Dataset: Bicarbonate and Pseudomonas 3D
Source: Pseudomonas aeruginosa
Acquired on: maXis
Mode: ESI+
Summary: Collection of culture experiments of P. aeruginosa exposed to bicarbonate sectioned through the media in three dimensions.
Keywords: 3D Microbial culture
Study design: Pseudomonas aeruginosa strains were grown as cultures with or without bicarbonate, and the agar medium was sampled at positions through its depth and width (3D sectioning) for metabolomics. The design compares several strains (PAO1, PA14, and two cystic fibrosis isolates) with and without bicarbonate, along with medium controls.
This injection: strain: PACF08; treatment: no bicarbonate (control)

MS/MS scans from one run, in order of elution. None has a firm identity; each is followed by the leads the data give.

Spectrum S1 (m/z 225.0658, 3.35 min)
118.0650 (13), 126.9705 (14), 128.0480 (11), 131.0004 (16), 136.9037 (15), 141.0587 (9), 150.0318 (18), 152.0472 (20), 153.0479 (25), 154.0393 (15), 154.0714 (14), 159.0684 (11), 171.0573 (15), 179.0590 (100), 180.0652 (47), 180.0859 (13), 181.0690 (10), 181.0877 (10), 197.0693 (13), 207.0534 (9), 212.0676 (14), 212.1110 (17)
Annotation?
Tentatively phenazine-1-carboxylic acid, O=C(O)c1cccc2nc3ccccc3nc12 (C13H8N2O2, [M+H]+). Some main peaks are unassigned, so the spectrum may be mixed.

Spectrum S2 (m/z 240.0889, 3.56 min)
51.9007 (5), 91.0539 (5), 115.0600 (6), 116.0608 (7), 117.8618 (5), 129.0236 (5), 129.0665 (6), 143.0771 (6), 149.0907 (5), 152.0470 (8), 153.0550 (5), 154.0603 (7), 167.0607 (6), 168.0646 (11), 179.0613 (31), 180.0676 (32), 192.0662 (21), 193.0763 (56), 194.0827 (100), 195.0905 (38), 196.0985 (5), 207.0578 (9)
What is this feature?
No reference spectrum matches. No confident formula. Neutral losses: CH2O2 to 194.0827, C2H4O2 to 180.0676. Small ions: 153.0550 C8H9O3+, 91.0539 C7H7+.

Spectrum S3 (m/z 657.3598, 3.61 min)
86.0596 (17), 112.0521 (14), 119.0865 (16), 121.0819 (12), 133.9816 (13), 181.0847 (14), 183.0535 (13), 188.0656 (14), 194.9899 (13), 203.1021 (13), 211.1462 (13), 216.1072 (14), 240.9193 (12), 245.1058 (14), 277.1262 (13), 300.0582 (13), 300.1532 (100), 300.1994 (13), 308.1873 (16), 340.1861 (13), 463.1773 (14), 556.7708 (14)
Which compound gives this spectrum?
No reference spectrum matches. No confident formula. Small ions: 119.0865 C9H11+, 86.0596 C4H8NO+.
